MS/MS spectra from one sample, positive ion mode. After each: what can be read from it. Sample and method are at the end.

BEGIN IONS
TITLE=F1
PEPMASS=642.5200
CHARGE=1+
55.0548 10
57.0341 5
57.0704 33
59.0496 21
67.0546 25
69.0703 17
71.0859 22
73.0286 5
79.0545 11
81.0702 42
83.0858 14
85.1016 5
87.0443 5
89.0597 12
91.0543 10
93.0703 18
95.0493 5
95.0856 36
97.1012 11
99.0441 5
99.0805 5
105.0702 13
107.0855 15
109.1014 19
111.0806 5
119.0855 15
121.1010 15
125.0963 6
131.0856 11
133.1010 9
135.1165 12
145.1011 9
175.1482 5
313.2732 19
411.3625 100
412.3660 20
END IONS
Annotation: Low-mass fragments fit 145.1011 C11H13+, 135.1165 C10H15+, 131.0856 C10H11+, 121.1010 C9H13+, 119.0855 C9H11+, 109.1014 C8H13+, 107.0855 C8H11+, 105.0702 C8H9+, 97.1012 C7H13+, 95.0856 C7H11+, 93.0703 C7H9+, 91.0543 C7H7+, 89.0597 C4H9O2+, 87.0443 C4H7O2+, 85.1016 C6H13+, 83.0858 C6H11+, 81.0702 C6H9+, 79.0545 C6H7+, 73.0286 C3H5O2+, 71.0859 C5H11+, 69.0703 C5H9+, 67.0546 C5H7+, 59.0496 C3H7O+, 57.0704 C4H9+, 57.0341 C3H5O+, 55.0548 C4H7+. No formula scored well. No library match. tR 6.1 min.

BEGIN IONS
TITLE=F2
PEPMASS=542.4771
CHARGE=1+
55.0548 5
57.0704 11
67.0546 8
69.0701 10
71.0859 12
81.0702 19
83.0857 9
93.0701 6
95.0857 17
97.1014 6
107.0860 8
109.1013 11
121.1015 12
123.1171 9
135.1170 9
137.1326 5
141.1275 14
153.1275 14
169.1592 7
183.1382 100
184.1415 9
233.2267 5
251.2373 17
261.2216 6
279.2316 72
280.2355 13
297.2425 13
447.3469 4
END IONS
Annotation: Ranked ion formulas (unconfirmed): C32H64NO5+ 0.72. If right, neutral C32H60O5, [M+NH4]+. If C32H64NO5+: assigned ions: 297.2425 C18H33O3+, 279.2316 C18H31O2+, 261.2216 C18H29O+, 251.2373 C17H31O+, 233.2267 C17H29+, 183.1382 C11H19O2+, 169.1592 C11H21O+, 153.1275 C10H17O+, 141.1275 C9H17O+, 137.1326 C10H17+, 135.1170 C10H15+, 123.1171 C9H15+, 121.1015 C9H13+, 109.1013 C8H13+, 107.0860 C8H11+, 97.1014 C7H13+, 95.0857 C7H11+, 93.0701 C7H9+, 83.0857 C6H11+, 81.0702 C6H9+, 71.0859 C5H11+, 69.0701 C5H9+, 67.0546 C5H7+, 57.0704 C4H9+, 55.0548 C4H7+. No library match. tR 6.1 min.

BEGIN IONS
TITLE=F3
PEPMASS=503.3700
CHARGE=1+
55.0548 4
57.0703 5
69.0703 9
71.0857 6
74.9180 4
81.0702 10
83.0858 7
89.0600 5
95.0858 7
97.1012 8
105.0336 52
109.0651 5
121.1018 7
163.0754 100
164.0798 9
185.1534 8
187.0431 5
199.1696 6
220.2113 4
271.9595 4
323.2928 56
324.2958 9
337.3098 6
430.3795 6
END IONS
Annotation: Low-mass fragments fit 121.1018 C9H13+, 97.1012 C7H13+, 95.0858 C7H11+, 89.0600 C4H9O2+, 83.0858 C6H11+, 81.0702 C6H9+, 71.0857 C5H11+, 69.0703 C5H9+. Ranked ion formulas (unconfirmed): C26H51N2O7+ 0.14. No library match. tR 6.1 min.

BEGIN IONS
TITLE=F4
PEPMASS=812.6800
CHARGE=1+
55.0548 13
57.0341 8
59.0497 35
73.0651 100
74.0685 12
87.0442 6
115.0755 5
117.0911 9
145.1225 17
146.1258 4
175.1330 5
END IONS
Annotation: Low-mass fragments fit 87.0442 C4H7O2+, 73.0651 C4H9O+, 59.0497 C3H7O+, 57.0341 C3H5O+, 55.0548 C4H7+. No formula scored well. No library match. tR 6.2 min.

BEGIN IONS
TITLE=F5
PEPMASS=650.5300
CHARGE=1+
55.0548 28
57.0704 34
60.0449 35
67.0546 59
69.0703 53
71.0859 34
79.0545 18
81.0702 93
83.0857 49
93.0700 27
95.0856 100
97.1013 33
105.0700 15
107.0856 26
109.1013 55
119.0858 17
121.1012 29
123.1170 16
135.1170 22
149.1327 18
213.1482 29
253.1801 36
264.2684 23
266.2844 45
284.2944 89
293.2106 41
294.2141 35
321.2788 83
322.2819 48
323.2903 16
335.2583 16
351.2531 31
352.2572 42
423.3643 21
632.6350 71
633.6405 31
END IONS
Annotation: Low-mass fragments fit 149.1327 C11H17+, 135.1170 C10H15+, 123.1170 C9H15+, 121.1012 C9H13+, 119.0858 C9H11+, 109.1013 C8H13+, 107.0856 C8H11+, 105.0700 C8H9+, 97.1013 C7H13+, 95.0856 C7H11+, 93.0700 C7H9+, 83.0857 C6H11+, 81.0702 C6H9+, 79.0545 C6H7+, 71.0859 C5H11+, 69.0703 C5H9+, 67.0546 C5H7+, 60.0449 C2H6NO+, 57.0704 C4H9+, 55.0548 C4H7+. Ranked ion formulas (unconfirmed): C34H72N3O8+ 0.15. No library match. tR 6.2 min.

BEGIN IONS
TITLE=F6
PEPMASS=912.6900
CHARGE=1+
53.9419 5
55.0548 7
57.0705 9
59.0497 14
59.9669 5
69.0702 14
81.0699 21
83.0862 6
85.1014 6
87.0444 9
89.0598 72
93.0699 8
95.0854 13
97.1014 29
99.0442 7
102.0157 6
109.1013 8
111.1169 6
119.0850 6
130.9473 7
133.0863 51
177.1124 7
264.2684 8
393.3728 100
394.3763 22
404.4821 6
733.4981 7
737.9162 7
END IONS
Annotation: A weak lead: PI O-39:0, C48H95O12P, [M+NH4]+. (p = 0.57). tR 6.2 min.
Assigned peaks: m/z 393.3728 C26H49O2+; m/z 264.2684 C18H34N+; m/z 119.0850 C9H11+; m/z 111.1169 C8H15+; m/z 109.1013 C8H13+; m/z 99.0442 C5H7O2+; m/z 97.1014 C7H13+; m/z 95.0854 C7H11+; m/z 93.0699 C7H9+; m/z 87.0444 C4H7O2+; m/z 85.1014 C6H13+; m/z 83.0862 C6H11+; m/z 81.0699 C6H9+; m/z 69.0702 C5H9+; m/z 59.0497 C3H7O+; m/z 57.0705 C4H9+; m/z 55.0548 C4H7+

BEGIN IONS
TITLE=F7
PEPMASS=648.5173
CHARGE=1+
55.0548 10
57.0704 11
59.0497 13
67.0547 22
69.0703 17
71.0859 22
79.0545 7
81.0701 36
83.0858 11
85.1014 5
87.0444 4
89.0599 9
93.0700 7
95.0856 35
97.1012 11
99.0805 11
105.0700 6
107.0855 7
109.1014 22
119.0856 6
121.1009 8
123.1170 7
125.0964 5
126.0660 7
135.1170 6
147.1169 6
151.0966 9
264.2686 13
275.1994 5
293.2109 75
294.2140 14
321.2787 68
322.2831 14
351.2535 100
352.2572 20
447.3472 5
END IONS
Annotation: Ion formula probably C39H70NO6+. tR 6.2 min.
Assigned peaks: m/z 447.3472 C28H47O4+; m/z 351.2535 C21H35O4+; m/z 321.2787 C21H37O2+; m/z 293.2109 C18H29O3+; m/z 275.1994 C18H27O2+; m/z 264.2686 C18H34N+; m/z 151.0966 C6H15O4+; m/z 147.1169 C11H15+; m/z 135.1170 C10H15+; m/z 125.0964 C8H13O+; m/z 123.1170 C9H15+; m/z 121.1009 C9H13+; m/z 119.0856 C9H11+; m/z 109.1014 C8H13+; m/z 107.0855 C8H11+; m/z 105.0700 C8H9+; m/z 99.0805 C6H11O+; m/z 97.1012 C7H13+; m/z 95.0856 C7H11+; m/z 93.0700 C7H9+; m/z 87.0444 C4H7O2+; m/z 85.1014 C6H13+; m/z 83.0858 C6H11+; m/z 81.0701 C6H9+; m/z 79.0545 C6H7+; m/z 71.0859 C5H11+; m/z 69.0703 C5H9+; m/z 67.0547 C5H7+; m/z 59.0497 C3H7O+; m/z 57.0704 C4H9+; m/z 55.0548 C4H7+

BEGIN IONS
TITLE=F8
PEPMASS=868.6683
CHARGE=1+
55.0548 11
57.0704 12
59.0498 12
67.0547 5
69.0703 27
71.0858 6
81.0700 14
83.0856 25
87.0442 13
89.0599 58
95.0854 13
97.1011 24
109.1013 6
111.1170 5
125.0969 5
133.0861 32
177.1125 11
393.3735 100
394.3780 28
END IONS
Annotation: Low-mass fragments fit 109.1013 C8H13+, 97.1011 C7H13+, 95.0854 C7H11+, 89.0599 C4H9O2+, 87.0442 C4H7O2+, 83.0856 C6H11+, 81.0700 C6H9+, 71.0858 C5H11+, 69.0703 C5H9+, 67.0547 C5H7+, 59.0498 C3H7O+, 57.0704 C4H9+, 55.0548 C4H7+. Often a marker: 89.0599 (polyethylene glycol unit); isomers are possible. No formula scored well. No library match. tR 6.2 min.

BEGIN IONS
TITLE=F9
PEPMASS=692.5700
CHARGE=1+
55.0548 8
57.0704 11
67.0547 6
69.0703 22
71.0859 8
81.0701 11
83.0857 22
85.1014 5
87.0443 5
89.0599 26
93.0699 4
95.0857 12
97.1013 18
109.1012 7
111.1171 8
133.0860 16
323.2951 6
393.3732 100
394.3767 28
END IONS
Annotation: Low-mass fragments fit 111.1171 C8H15+, 109.1012 C8H13+, 97.1013 C7H13+, 95.0857 C7H11+, 89.0599 C4H9O2+, 83.0857 C6H11+, 81.0701 C6H9+, 71.0859 C5H11+, 69.0703 C5H9+, 67.0547 C5H7+, 57.0704 C4H9+, 55.0548 C4H7+. Often a marker: 89.0599 (polyethylene glycol unit); isomers are possible. No formula scored well. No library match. tR 6.2 min.

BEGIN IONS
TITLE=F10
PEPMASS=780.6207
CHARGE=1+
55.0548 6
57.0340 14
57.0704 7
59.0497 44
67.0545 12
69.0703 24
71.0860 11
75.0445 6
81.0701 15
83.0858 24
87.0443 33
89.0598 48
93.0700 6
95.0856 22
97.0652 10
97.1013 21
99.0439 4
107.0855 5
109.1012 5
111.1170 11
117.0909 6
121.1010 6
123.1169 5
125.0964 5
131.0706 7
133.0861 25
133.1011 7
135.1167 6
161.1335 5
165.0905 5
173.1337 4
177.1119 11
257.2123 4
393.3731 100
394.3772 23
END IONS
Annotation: Low-mass fragments fit 135.1167 C10H15+, 121.1010 C9H13+, 111.1170 C8H15+, 109.1012 C8H13+, 97.1013 C7H13+, 97.0652 C6H9O+, 95.0856 C7H11+, 93.0700 C7H9+, 89.0598 C4H9O2+, 87.0443 C4H7O2+, 83.0858 C6H11+, 81.0701 C6H9+, 75.0445 C3H7O2+, 71.0860 C5H11+, 69.0703 C5H9+, 67.0545 C5H7+, 59.0497 C3H7O+, 57.0704 C4H9+, 57.0340 C3H5O+, 55.0548 C4H7+. Often a marker: 89.0598 (polyethylene glycol unit); isomers are possible. No formula scored well. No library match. tR 6.2 min.

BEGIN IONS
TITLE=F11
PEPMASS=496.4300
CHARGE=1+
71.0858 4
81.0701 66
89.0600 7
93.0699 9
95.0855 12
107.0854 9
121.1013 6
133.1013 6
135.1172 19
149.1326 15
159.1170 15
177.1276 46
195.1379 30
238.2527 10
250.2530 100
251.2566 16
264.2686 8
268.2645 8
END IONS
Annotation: Low-mass fragments fit 159.1170 C12H15+, 149.1326 C11H17+, 135.1172 C10H15+, 121.1013 C9H13+, 107.0854 C8H11+, 95.0855 C7H11+, 93.0699 C7H9+, 89.0600 C4H9O2+, 81.0701 C6H9+. No formula scored well. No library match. tR 6.2 min.

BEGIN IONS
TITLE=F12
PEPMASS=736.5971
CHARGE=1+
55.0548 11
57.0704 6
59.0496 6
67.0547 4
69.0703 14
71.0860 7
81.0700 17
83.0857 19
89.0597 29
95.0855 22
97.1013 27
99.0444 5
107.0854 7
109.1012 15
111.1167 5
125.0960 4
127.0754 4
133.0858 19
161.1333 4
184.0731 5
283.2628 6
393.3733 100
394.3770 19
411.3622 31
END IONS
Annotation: Low-mass fragments fit 109.1012 C8H13+, 107.0854 C8H11+, 99.0444 C5H7O2+, 97.1013 C7H13+, 95.0855 C7H11+, 89.0597 C4H9O2+, 83.0857 C6H11+, 81.0700 C6H9+, 71.0860 C5H11+, 69.0703 C5H9+, 59.0496 C3H7O+, 57.0704 C4H9+, 55.0548 C4H7+. Often a marker: 89.0597 (polyethylene glycol unit); isomers are possible. No formula scored well. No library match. tR 6.2 min.

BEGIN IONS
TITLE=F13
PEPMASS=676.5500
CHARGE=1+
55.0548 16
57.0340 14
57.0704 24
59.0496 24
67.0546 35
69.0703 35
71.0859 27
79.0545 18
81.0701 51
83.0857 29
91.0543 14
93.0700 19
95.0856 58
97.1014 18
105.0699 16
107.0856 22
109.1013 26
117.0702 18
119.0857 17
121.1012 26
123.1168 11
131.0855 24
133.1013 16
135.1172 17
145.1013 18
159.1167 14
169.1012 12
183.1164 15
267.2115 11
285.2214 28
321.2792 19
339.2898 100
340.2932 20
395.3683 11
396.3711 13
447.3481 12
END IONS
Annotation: Ranked ion formulas (unconfirmed): C41H74NO6+ 0.67. If right, neutral C41H70O6, [M+NH4]+. If C41H74NO6+: fragments: 447.3481 C28H47O4+, 395.3683 C29H47+, 339.2898 C21H39O3+, 321.2792 C21H37O2+, 285.2214 C20H29O+, 267.2115 C20H27+, 183.1164 C14H15+, 169.1012 C13H13+, 159.1167 C12H15+, 145.1013 C11H13+, 135.1172 C10H15+, 131.0855 C10H11+, 123.1168 C9H15+, 121.1012 C9H13+, 119.0857 C9H11+, 117.0702 C9H9+, 109.1013 C8H13+, 107.0856 C8H11+, 105.0699 C8H9+, 97.1014 C7H13+, 95.0856 C7H11+, 93.0700 C7H9+, 91.0543 C7H7+, 83.0857 C6H11+, 81.0701 C6H9+, 79.0545 C6H7+, 71.0859 C5H11+, 69.0703 C5H9+, 67.0546 C5H7+, 59.0496 C3H7O+, 57.0704 C4H9+, 57.0340 C3H5O+, 55.0548 C4H7+. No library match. tR 6.2 min.

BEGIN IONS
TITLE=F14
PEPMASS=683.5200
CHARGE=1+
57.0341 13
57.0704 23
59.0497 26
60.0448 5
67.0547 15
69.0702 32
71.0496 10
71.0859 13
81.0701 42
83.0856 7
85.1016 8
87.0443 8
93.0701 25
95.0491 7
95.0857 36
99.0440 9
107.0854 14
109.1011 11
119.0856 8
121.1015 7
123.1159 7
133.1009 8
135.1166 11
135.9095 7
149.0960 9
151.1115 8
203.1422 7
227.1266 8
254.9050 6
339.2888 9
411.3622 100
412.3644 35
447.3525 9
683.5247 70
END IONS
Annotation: Low-mass fragments fit 135.1166 C10H15+, 121.1015 C9H13+, 119.0856 C9H11+, 109.1011 C8H13+, 107.0854 C8H11+, 95.0857 C7H11+, 93.0701 C7H9+, 87.0443 C4H7O2+, 85.1016 C6H13+, 83.0856 C6H11+, 81.0701 C6H9+, 71.0859 C5H11+, 71.0496 C4H7O+, 69.0702 C5H9+, 67.0547 C5H7+, 60.0448 C2H6NO+, 59.0497 C3H7O+, 57.0704 C4H9+, 57.0341 C3H5O+. No formula scored well. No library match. tR 6.3 min.

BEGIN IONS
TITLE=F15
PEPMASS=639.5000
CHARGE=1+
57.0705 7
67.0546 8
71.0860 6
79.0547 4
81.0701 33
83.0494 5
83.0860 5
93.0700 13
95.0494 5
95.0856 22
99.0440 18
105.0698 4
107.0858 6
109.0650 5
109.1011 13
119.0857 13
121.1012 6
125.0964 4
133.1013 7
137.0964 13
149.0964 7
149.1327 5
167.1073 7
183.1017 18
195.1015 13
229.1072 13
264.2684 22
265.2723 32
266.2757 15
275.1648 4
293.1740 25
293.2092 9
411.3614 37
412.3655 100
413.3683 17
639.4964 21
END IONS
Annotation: Low-mass fragments fit 149.1327 C11H17+, 121.1012 C9H13+, 119.0857 C9H11+, 109.1011 C8H13+, 107.0858 C8H11+, 95.0856 C7H11+, 93.0700 C7H9+, 83.0860 C6H11+, 81.0701 C6H9+, 71.0860 C5H11+, 67.0546 C5H7+, 57.0705 C4H9+. No formula scored well. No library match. tR 6.4 min.

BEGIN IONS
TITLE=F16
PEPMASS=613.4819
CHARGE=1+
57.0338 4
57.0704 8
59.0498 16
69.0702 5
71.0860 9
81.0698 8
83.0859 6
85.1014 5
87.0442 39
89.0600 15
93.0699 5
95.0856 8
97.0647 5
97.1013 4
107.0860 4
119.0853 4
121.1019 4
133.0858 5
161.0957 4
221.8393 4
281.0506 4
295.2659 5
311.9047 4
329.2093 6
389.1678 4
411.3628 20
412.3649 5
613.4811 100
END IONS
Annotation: Low-mass fragments fit 121.1019 C9H13+, 119.0853 C9H11+, 107.0860 C8H11+, 97.1013 C7H13+, 95.0856 C7H11+, 93.0699 C7H9+, 89.0600 C4H9O2+, 87.0442 C4H7O2+, 85.1014 C6H13+, 83.0859 C6H11+, 81.0698 C6H9+, 71.0860 C5H11+, 69.0702 C5H9+, 59.0498 C3H7O+, 57.0704 C4H9+, 57.0338 C3H5O+. Often a marker: 89.0600 (polyethylene glycol unit); isomers are possible. No formula scored well. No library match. tR 6.4 min.

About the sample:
Organism or sample type: Homo sapiens
Mass spectrometer: Q Exactive
Study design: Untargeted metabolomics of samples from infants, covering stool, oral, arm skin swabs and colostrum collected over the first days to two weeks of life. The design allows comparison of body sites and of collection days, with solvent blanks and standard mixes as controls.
Time: day 6
Material: feces
Method: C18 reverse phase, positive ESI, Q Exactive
Extract: ethanol-water (9:1)
Repository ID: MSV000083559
